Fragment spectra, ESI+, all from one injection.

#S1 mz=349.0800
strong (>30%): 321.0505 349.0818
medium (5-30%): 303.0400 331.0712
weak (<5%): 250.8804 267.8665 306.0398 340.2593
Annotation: Mass differences fit H2O to 331.0712, C2H4 to 321.0505, C2H6O to 303.0400. Candidate ion formulas, none certain: C19H13N2O5+ (score 0.31, explains 77%); C18H22BrO2+ (score 0.14, explains 72%). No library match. RT 2126 s.

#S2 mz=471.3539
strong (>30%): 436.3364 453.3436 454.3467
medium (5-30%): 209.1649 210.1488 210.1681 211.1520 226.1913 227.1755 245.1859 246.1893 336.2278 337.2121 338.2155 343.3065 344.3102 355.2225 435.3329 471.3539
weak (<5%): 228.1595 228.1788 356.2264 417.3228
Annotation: Ion formula C24H47N4O5+; adduct and structure open. Likely class: Fatty Acyls. Confidence 0.98. RT 1894 s.
Peaks: 471.3539 C24H47N4O5+ precursor | 453.3436 C24H45N4O4+ loss of H2O | 435.3329 C24H43N4O3+ loss of 2 H2O | 355.2225 C18H31N2O5+ loss of C6H16N2 | 343.3065 C18H39N4O2+ loss of C6H8O3 | 336.2278 C20H32O4+• | 245.1859 C12H25N2O3+ | 228.1595 C12H22NO3+ | 227.1755 C12H23N2O2+ | 226.1913 C12H24N3O+ | 210.1488 C12H20NO2+ | 209.1649 C12H21N2O+

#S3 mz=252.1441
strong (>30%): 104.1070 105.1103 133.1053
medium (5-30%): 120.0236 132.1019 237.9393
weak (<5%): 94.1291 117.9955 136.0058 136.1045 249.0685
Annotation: C10H22NO6+; most likely C10H22NO6 as [M]+. No structure assigned. A better scan would help confirm this. Confidence 0.73. RT 1503 s.
Peaks: 132.1019 C6H14NO2+ loss of C4H8O4 | 104.1070 C5H14NO+ loss of C5H8O5
Possible structures for C10H22NO6 [M]+ (probability): C[N+](C)(C)CCOC(=O)C(O)C(O)C(O)CO (in silico) (14%) | something else (86%)

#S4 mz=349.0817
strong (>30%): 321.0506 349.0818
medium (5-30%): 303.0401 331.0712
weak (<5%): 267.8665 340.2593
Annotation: Mass differences fit H2O to 331.0712, C2H4 to 321.0506, C2H6O to 303.0401. Candidate ion formulas, none certain: C19H13N2O5+ (score 0.68, explains 82%); C17H18O6P+ (score 0.16, explains 76%). The first would be C19H12N2O5 as [M+H]+. Under C19H13N2O5+: main product ions: 331.0712 C19H11N2O4+, 321.0506 C17H9N2O5+. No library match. RT 2158 s.

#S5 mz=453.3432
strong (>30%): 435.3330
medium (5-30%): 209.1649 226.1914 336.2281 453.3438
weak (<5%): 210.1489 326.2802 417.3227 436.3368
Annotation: [M+H]+ of C24H44N4O4; best candidate, uncertain: O=C1CCCCC(=O)NCCCCCCNC(=O)CCCCC(=O)NCCCCCCN1. Likely class: Lactams. Confidence 0.65. RT 2170 s.
Peaks: 453.3438 C24H45N4O4+ precursor | 435.3330 C24H43N4O3+ loss of H2O | 417.3227 C24H41N4O2+ loss of 2 H2O | 336.2281 C18H30N3O3+ loss of C6H15NO | 226.1914 C12H24N3O+ | 210.1489 C12H20NO2+ | 209.1649 C12H21N2O+
Possible structures for C24H44N4O4 [M+H]+ (probability): O=C1CCCCC(=O)NCCCCCCNC(=O)CCCCC(=O)NCCCCCCN1 (65%) | O=C1CCCCCNC(=O)CCCCCNC(=O)CCCCCNC(=O)CCCCCN1 (8%) | something else (27%)

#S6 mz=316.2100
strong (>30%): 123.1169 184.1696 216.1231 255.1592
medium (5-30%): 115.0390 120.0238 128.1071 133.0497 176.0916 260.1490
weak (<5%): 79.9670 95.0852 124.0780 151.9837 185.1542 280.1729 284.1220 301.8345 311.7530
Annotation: [M+H]+ of C16H29NO5; a weak lead is COC(=O)CCC(=O)OCCN1C(C)(C)CC(O)CC1(C)C or something close to it. Confidence 0.51. RT 1168 s.
Peaks: 260.1490 C12H22NO5+ loss of C4H8 | 255.1592 C14H23O4+ loss of C2H7NO | 216.1231 C10H18NO4+ loss of C6H12O | 184.1696 C11H22NO+ loss of C5H8O4 | 176.0916 C7H14NO4+ loss of C9H16O | 133.0497 C5H9O4+ loss of C11H21NO | 128.1071 C7H14NO+ loss of C9H16O4 | 123.1169 C9H15+ loss of C7H15NO5 | 115.0390 C5H7O3+
Possible structures for C16H29NO5 [M+H]+ (probability): COC(=O)CCC(=O)OCCN1C(C)(C)CC(O)CC1(C)C (26%) | C=C(CC(=O)OC)OOCCN1C(C)(C)CC(O)CC1(C)C (12%) | COC(=O)CCC(=O)OCCN1C(C)(C)CCC(O)C1(C)C (4%) | something else (58%)

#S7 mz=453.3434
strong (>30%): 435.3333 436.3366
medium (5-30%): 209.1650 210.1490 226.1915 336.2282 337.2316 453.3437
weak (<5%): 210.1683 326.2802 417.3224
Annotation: Ion formula C24H45N4O4+; adduct and structure open. Likely class: Lactams. Confidence 1.00. RT 1997 s.
Peaks: 453.3437 C24H45N4O4+ precursor | 435.3333 C24H43N4O3+ loss of H2O | 417.3224 C24H41N4O2+ loss of 2 H2O | 336.2282 C18H30N3O3+ loss of C6H15NO | 226.1915 C12H24N3O+ | 210.1490 C12H20NO2+ | 209.1650 C12H21N2O+

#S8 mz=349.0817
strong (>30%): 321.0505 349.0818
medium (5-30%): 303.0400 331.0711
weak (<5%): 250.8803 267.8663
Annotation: Mass differences fit H2O to 331.0711, C2H4 to 321.0505, C2H6O to 303.0400. Candidate ion formulas, none certain: C19H13N2O5+ (score 0.69, explains 82%); C17H18O6P+ (score 0.16, explains 77%). The first would be C19H12N2O5 as [M+H]+. Under C19H13N2O5+: fragment formulas: 331.0711 C19H11N2O4+, 321.0505 C17H9N2O5+. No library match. RT 2004 s.

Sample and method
Source given for the study: environmental samples
Mass spectrometer: LTQ Orbitrap Velos Pro
This injection: time: day 28; health: hydraulic fracturing impacted; treatment: DBNPA biocide; setting: Alex Branch stream; microcosm type: biotic; material: stream water
Study: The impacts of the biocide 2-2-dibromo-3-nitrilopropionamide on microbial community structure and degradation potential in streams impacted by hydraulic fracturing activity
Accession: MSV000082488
